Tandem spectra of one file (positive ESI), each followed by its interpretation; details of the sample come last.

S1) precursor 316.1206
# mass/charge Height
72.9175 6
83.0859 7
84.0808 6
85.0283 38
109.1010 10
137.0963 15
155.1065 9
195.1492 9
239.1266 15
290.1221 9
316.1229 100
Best ion formula, uncertain: C14H22NO5S+. This scan alone may not settle the call. (p = 0.80). Retention time: 9.2 min.
Assigned peaks: 316.1229 precursor; 155.1065 C9H15O2+; 137.0963 C9H13O+; 109.1010 C8H13+; 85.0283 C4H5O2+; 84.0808 C5H10N+; 83.0859 C6H11+
Candidates for C14H22NO5S [M]+, with the chance of each: 0.13 CSCc1ccc(C(=O)OC(CC(=O)O)C[N+](C)(C)C)o1 (in silico); 0.87 something else

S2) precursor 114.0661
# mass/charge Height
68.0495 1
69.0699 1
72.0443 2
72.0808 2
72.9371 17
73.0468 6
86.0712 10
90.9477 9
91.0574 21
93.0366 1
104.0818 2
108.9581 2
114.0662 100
Best ion formula, uncertain: C4H8N3O+. This spectrum alone may not be enough to confirm it. Retention time: 9.2 min.

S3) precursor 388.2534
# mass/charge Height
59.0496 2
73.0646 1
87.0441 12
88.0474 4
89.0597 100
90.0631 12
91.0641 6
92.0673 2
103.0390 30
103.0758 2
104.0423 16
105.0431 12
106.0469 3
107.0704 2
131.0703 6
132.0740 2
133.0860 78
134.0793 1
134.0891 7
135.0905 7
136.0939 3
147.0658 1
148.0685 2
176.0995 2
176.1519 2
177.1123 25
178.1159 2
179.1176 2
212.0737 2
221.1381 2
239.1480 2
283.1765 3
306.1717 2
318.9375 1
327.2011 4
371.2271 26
[M+NH4]+ of C16H34O9, probably Octaethylene glycol, OCCOCCOCCOCCOCCOCCOCCOCCO. (p = 0.89). Retention time: 9.2 min.
Assigned peaks: 371.2271 C16H35O9+ (loss of NH3); 177.1123 C8H17O4+ from *CCOCCOCCOCCO; 133.0860 C6H13O3+ from *CCOCCOCCO; 131.0703 C6H11O3+; 103.0390 C4H7O3+; 89.0597 C4H9O2+ from *CCOCCO; 87.0441 C4H7O2+
Candidates for C16H34O9 [M+NH4]+, with the chance of each: 0.89 Octaethylene glycol, OCCOCCOCCOCCOCCOCCOCCOCCO; 0.11 something else

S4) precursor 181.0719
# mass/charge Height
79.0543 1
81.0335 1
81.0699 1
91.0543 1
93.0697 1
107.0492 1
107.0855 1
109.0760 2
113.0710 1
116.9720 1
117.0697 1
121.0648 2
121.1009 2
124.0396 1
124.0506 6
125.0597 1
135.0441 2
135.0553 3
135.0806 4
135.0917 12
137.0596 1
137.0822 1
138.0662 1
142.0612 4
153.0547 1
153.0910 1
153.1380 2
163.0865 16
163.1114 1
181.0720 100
Best ion formula, uncertain: C7H9N4O2+. This spectrum alone may not be enough to confirm it. Retention time: 9.2 min.

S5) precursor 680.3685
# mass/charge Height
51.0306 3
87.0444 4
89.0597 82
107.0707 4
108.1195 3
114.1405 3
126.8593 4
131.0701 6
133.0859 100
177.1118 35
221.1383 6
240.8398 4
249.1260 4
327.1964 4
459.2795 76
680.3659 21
Fragments with one fitting formula: 133.0859 C6H13O3+, 131.0701 C6H11O3+, 89.0597 C4H9O2+. Commonly read as 133.0859 (polyethylene glycol unit), 89.0597 (polyethylene glycol unit), though other structures fit. Ranked ion formulas (unconfirmed): C28H58NO17+ (83% of fragment height). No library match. Retention time: 9.1 min.

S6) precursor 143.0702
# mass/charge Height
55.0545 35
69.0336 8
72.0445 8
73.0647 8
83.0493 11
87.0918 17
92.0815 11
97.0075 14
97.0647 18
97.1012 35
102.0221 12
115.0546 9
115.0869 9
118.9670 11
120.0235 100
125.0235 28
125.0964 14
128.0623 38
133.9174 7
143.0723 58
Best ion formula, uncertain: C7H11O3+. This scan alone may not settle the call. Retention time: 9.2 min.

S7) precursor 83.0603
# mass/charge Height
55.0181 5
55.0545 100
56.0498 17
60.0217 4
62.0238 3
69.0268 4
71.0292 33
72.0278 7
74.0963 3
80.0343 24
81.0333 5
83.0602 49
Likely formula C4H6N2 ([M+H]+, ion C4H7N2+). Retention time: 9.2 min.

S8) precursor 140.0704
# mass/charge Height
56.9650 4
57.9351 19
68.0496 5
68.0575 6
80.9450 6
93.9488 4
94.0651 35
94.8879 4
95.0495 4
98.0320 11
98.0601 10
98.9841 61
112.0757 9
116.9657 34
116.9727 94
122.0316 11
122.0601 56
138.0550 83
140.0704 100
The ion is C7H10NO2+. Retention time: 9.2 min.

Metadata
Organism or sample type: Homo sapiens
Sample metadata: material: urine; method: LC-MS/MS positive, data-dependent MS2 setting IE1; treatment: nonsmokers
Title: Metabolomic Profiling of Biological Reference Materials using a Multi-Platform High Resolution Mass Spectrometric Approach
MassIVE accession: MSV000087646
